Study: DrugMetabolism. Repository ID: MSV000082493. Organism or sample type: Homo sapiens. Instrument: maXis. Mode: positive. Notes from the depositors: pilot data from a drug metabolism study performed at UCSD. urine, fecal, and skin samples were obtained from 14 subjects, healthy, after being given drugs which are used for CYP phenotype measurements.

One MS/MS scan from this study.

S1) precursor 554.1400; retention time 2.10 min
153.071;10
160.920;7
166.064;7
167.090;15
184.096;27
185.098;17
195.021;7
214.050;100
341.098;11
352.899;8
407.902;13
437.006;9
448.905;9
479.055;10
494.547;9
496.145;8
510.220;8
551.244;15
Unassigned.
